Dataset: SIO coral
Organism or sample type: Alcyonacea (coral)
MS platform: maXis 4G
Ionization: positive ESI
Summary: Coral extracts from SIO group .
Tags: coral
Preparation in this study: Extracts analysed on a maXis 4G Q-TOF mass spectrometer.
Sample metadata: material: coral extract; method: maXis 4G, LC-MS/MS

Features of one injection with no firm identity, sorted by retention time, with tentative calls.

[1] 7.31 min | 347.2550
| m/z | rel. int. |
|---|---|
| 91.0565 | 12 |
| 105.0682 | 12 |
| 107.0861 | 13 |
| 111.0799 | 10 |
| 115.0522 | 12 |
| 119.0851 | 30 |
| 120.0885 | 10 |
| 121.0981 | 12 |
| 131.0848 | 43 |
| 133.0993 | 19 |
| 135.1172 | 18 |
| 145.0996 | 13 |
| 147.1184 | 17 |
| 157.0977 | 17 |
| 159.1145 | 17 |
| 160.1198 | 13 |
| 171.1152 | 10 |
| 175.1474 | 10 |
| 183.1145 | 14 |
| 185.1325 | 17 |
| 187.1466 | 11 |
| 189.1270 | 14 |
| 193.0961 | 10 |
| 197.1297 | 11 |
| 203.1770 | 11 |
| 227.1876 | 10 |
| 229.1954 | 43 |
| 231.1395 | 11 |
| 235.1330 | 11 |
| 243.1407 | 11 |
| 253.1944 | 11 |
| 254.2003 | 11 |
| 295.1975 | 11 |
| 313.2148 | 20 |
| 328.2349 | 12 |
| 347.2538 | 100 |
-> Tentative composition C20H36NaO3+. Another ion of the same compound would help confirm this. Confidence 0.74.
Annotated peaks: 107.0861: C8H11+; 111.0799: C7H11O+; 119.0851: C9H11+; 131.0848: C10H11+; 135.1172: C10H15+; 175.1474: C13H19+; 185.1325: C14H17+; 187.1466: C14H19+; 189.1270: C13H17O+; 229.1954: C17H25+; 347.2538: precursor

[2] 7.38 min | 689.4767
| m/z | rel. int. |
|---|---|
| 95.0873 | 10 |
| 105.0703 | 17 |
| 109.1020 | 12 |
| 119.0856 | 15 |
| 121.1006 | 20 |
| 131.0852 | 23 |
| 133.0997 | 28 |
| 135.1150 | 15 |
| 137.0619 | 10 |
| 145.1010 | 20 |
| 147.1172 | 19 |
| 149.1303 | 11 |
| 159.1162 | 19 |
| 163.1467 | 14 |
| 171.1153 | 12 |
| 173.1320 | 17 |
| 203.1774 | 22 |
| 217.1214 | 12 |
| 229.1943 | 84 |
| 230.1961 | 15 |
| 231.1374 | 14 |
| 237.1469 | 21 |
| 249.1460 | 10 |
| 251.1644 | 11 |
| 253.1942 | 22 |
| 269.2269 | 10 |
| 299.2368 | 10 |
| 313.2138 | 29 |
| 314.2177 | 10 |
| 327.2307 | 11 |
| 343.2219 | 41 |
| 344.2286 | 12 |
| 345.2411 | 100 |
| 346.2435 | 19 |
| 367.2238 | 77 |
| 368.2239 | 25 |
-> Tentative composition C44H65O6+. Confidence 0.59.
Annotated peaks: 105.0703: C8H9+; 119.0856: C9H11+; 121.1006: C9H13+; 131.0852: C10H11+; 145.1010: C11H13+; 147.1172: C11H15+; 159.1162: C12H15+; 163.1467: C12H19+; 173.1320: C13H17+; 217.1214: C14H17O2+; 229.1943: C17H25+; 231.1374: C15H19O2+; 237.1469: C14H21O3+; 251.1644: C15H23O3+; 253.1942: C19H25+; 269.2269: C20H29+; 299.2368: C21H31O+; 313.2138: C21H29O2+; 327.2307: C22H31O2+; 345.2411: C22H33O3+; 367.2238: C24H31O3+

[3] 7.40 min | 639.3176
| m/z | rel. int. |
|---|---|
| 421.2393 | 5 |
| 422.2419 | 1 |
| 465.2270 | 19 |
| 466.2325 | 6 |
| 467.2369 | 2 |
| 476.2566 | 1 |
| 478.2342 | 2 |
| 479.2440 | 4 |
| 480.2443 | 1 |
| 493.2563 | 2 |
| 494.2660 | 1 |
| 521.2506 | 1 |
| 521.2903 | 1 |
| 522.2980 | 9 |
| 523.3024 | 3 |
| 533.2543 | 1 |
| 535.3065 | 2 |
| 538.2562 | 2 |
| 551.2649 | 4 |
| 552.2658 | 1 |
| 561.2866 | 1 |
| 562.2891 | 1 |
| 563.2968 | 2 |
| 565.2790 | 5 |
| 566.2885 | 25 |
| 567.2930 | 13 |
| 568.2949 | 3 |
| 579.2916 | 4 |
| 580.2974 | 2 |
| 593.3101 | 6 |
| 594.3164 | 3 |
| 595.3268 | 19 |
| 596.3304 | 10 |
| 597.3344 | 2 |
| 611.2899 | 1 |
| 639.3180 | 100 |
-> Tentative composition C37H43N4O6+. Confidence 0.51.
Annotated peaks: 476.2566: C33H34NO2+; 522.2980: C35H40NO3+; 533.2543: C33H33N4O3+; 538.2562: C34H36NO5+; 551.2649: C33H35N4O4+; 561.2866: C35H37N4O3+; 562.2891: C32H40N3O6+; 565.2790: C34H37N4O4+; 566.2885: C36H40NO5+; 567.2930: C34H39N4O4+; 579.2916: C35H39N4O4+; 593.3101: C36H41N4O4+; 594.3164: C36H42N4O4+•; 595.3268: C36H43N4O4+; 639.3180: precursor
